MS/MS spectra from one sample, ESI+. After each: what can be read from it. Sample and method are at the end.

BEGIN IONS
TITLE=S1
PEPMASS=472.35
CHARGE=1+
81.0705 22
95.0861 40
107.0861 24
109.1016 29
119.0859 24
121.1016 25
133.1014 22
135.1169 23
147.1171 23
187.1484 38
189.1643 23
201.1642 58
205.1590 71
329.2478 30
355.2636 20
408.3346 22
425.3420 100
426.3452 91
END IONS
C30H47O4+; most likely C30H46O4 as [M+H]+. No structure assigned. Class: Prenol lipids. The selected precursor is its M+1 isotope peak. Estimated probability 0.83. Retention 401 s.

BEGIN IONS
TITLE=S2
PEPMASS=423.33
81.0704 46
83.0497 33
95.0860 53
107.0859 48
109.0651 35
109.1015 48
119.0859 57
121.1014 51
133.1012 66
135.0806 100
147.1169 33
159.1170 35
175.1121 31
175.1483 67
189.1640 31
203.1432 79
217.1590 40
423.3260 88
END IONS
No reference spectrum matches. No formula scored well. Fragments with one fitting formula: 135.0806 C9H11O+, 119.0859 C9H11+, 109.1015 C8H13+, 109.0651 C7H9O+, 107.0859 C8H11+, 95.0860 C7H11+, 83.0497 C5H7O+, 81.0704 C6H9+. Retention 410 s.

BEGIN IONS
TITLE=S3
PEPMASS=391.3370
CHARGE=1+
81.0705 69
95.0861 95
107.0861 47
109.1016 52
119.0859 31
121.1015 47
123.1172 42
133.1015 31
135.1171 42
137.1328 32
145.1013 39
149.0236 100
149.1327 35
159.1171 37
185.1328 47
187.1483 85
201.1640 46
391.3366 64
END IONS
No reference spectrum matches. No formula scored well. Fragments with one fitting formula: 137.1328 C10H17+, 119.0859 C9H11+, 109.1016 C8H13+, 107.0861 C8H11+, 95.0861 C7H11+, 81.0705 C6H9+. Retention 403 s.

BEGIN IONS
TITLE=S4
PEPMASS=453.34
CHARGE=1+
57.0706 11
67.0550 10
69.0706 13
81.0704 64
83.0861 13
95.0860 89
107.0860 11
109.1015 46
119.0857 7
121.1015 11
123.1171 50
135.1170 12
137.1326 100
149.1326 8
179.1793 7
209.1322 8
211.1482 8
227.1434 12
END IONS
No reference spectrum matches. No formula scored well. Fragments with one fitting formula: 137.1326 C10H17+, 119.0857 C9H11+, 109.1015 C8H13+, 107.0860 C8H11+, 95.0860 C7H11+, 83.0861 C6H11+, 81.0704 C6H9+, 69.0706 C5H9+, 67.0550 C5H7+, 57.0706 C4H9+. Retention 408 s.

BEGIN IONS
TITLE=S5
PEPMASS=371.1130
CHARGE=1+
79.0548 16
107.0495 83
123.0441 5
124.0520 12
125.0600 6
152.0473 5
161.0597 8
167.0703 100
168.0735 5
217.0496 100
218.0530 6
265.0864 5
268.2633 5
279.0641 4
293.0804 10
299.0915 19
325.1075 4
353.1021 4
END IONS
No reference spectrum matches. No formula scored well. Fragments with one fitting formula: 125.0600 C7H9O2+, 107.0495 C7H7O+, 79.0548 C6H7+. Retention 412 s.

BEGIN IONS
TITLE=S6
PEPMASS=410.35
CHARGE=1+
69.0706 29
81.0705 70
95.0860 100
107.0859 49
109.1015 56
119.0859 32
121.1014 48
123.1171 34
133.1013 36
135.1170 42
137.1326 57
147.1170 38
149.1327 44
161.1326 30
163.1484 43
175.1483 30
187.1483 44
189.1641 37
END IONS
Ion formula C29H45O+; adduct and structure open. The selected precursor is its M+1 isotope peak. Estimated probability 0.95. Retention 403 s.

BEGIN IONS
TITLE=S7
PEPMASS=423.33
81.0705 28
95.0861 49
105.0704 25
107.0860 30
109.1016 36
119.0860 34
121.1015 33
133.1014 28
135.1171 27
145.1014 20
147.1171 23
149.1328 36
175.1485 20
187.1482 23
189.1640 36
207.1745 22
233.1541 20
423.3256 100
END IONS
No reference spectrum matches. No formula scored well. Fragments with one fitting formula: 119.0860 C9H11+, 109.1016 C8H13+, 107.0860 C8H11+, 105.0704 C8H9+, 95.0861 C7H11+, 81.0705 C6H9+. Retention 402 s.

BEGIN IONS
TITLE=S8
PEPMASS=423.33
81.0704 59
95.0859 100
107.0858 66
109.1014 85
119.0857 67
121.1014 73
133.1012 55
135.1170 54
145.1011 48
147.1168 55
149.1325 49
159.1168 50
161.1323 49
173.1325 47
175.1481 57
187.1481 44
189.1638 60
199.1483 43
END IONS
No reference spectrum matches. No formula scored well. Fragments with one fitting formula: 119.0857 C9H11+, 109.1014 C8H13+, 107.0858 C8H11+, 95.0859 C7H11+, 81.0704 C6H9+. Retention 406 s.

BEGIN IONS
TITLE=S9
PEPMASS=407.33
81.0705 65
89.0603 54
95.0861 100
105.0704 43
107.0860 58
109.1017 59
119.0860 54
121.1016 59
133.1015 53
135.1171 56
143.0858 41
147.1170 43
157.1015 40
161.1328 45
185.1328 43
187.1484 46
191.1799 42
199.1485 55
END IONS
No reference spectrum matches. No formula scored well. Fragments with one fitting formula: 157.1015 C12H13+, 143.0858 C11H11+, 119.0860 C9H11+, 109.1017 C8H13+, 107.0860 C8H11+, 105.0704 C8H9+, 95.0861 C7H11+, 89.0603 C4H9O2+, 81.0705 C6H9+. Retention 409 s.

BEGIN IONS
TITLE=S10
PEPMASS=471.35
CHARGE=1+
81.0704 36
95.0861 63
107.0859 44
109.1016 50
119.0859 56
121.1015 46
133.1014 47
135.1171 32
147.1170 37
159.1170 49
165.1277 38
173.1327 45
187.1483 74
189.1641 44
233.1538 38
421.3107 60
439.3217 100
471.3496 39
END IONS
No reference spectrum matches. No formula scored well. Fragments with one fitting formula: 165.1277 C11H17O+, 119.0859 C9H11+, 109.1016 C8H13+, 107.0859 C8H11+, 95.0861 C7H11+, 81.0704 C6H9+. Retention 405 s.

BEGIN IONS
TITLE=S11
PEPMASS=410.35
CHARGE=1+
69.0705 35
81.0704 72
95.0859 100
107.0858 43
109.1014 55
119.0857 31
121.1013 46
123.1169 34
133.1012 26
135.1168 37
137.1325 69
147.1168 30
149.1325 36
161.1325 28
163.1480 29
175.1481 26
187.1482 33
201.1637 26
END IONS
Ion formula C29H45O+; adduct and structure open. The selected precursor is its M+1 isotope peak. Estimated probability 0.95. Retention 407 s.

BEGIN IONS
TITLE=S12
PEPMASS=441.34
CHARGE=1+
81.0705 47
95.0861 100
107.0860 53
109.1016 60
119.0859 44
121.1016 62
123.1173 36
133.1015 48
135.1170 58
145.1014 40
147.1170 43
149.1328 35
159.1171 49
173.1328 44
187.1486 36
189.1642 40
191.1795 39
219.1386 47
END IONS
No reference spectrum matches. No formula scored well. Fragments with one fitting formula: 119.0859 C9H11+, 109.1016 C8H13+, 107.0860 C8H11+, 95.0861 C7H11+, 81.0705 C6H9+. Retention 403 s.

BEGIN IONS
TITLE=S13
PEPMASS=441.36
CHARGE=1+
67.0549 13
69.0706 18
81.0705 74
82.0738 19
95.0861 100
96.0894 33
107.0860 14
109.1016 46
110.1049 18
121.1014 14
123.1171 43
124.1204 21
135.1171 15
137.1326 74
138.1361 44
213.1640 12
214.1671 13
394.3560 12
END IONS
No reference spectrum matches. No formula scored well. Fragments with one fitting formula: 137.1326 C10H17+, 109.1016 C8H13+, 107.0860 C8H11+, 95.0861 C7H11+, 81.0705 C6H9+, 69.0706 C5H9+, 67.0549 C5H7+. Retention 412 s.

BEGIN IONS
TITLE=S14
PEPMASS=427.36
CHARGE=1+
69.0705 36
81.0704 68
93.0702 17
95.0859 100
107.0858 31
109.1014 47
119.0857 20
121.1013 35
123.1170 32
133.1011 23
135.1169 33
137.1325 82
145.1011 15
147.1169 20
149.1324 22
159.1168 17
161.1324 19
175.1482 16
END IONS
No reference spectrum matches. No formula scored well. Fragments with one fitting formula: 137.1325 C10H17+, 119.0857 C9H11+, 109.1014 C8H13+, 107.0858 C8H11+, 95.0859 C7H11+, 93.0702 C7H9+, 81.0704 C6H9+, 69.0705 C5H9+. Retention 406 s.

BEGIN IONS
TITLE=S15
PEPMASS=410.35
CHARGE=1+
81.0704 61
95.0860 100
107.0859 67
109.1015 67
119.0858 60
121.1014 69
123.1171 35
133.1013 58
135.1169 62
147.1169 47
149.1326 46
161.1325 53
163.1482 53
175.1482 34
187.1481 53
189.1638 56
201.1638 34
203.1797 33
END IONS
Ion formula C29H45O+; adduct and structure open. The selected precursor is its M+1 isotope peak. Estimated probability 0.94. Retention 410 s.

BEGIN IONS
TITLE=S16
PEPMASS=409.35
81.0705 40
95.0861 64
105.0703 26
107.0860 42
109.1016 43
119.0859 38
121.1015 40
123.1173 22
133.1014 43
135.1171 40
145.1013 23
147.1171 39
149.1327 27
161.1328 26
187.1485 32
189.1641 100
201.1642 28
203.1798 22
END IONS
Best ion formula, uncertain: C25H46NO3+. The selected precursor is its M+1 isotope peak. Estimated probability 0.57. Retention 401 s.

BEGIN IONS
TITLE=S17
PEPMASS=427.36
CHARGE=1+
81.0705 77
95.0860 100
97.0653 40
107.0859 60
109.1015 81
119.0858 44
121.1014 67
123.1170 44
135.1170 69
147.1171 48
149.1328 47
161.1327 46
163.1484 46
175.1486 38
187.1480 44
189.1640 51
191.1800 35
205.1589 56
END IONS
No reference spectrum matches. No formula scored well. Fragments with one fitting formula: 163.1484 C12H19+, 119.0858 C9H11+, 109.1015 C8H13+, 107.0859 C8H11+, 97.0653 C6H9O+, 95.0860 C7H11+, 81.0705 C6H9+. Retention 402 s.

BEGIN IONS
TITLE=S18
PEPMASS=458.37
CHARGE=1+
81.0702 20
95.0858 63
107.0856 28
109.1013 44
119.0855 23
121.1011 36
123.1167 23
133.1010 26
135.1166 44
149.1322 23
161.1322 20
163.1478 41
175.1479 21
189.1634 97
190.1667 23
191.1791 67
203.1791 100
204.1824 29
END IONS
C30H49O3+; most likely C30H48O3 as [M+H]+. No structure assigned. The selected precursor is its M+1 isotope peak. Estimated probability 0.74. Retention 407 s.

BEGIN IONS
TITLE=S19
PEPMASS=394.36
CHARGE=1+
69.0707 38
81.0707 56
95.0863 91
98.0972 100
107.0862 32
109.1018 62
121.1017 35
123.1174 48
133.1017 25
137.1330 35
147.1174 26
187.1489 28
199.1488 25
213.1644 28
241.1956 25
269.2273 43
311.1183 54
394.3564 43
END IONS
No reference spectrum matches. No formula scored well. Fragments with one fitting formula: 137.1330 C10H17+, 109.1018 C8H13+, 107.0862 C8H11+, 98.0972 C6H12N+, 95.0863 C7H11+, 81.0707 C6H9+, 69.0707 C5H9+. Retention 411 s.

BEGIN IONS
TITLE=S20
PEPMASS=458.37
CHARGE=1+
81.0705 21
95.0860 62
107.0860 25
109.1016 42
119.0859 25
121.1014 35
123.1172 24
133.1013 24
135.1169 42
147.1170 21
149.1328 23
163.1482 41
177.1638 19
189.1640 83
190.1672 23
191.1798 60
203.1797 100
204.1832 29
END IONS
C30H49O3+; most likely C30H48O3 as [M+H]+. No structure assigned. The selected precursor is its M+1 isotope peak. Estimated probability 0.74. Retention 411 s.

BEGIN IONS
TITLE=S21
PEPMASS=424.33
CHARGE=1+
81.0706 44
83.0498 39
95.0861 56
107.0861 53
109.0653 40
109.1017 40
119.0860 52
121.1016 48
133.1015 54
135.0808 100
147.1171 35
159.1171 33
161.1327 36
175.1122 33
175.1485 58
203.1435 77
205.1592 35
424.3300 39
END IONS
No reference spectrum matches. No formula scored well. Fragments with one fitting formula: 135.0808 C9H11O+, 119.0860 C9H11+, 109.1017 C8H13+, 109.0653 C7H9O+, 107.0861 C8H11+, 95.0861 C7H11+, 83.0498 C5H7O+, 81.0706 C6H9+. Retention 410 s.

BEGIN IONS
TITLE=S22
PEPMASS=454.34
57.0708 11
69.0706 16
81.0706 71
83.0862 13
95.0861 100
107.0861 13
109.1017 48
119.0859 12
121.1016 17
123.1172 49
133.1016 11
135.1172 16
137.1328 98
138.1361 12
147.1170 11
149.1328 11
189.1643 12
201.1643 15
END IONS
Ion formula C30H45O3+; adduct and structure open. The selected precursor is its M+1 isotope peak. Estimated probability 0.95. Retention 409 s.

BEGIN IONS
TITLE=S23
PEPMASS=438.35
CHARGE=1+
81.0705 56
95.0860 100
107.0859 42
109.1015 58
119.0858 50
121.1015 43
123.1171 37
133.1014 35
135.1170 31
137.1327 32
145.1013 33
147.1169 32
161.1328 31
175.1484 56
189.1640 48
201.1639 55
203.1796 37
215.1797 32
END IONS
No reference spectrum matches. No formula scored well. Fragments with one fitting formula: 137.1327 C10H17+, 119.0858 C9H11+, 109.1015 C8H13+, 107.0859 C8H11+, 95.0860 C7H11+, 81.0705 C6H9+. Retention 404 s.

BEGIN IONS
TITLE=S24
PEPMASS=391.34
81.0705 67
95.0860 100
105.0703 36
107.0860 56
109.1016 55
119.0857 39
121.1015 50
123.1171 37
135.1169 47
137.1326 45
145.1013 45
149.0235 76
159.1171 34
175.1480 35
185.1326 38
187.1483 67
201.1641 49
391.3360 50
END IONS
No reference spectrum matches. No formula scored well. Fragments with one fitting formula: 137.1326 C10H17+, 119.0857 C9H11+, 109.1016 C8H13+, 107.0860 C8H11+, 105.0703 C8H9+, 95.0860 C7H11+, 81.0705 C6H9+. Retention 412 s.

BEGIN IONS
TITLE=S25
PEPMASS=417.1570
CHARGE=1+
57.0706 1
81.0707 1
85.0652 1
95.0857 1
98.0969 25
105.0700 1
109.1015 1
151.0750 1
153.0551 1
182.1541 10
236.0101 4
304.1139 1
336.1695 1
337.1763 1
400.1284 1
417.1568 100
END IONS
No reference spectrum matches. No formula scored well. Fragments with one fitting formula: 98.0969 C6H12N+. Retention 410 s.

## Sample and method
Sample origin: Euphorbiaceae
Acquired on: Q-Exactive Plus
Preparation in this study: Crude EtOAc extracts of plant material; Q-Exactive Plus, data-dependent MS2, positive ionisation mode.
Sample: material: plant crude extract; method: Q-Exactive Plus, ddMS2, positive mode; extract: ethyl acetate; setting: New Caledonia
Project: New Caledonian Euphorbiaceae part1
Accession: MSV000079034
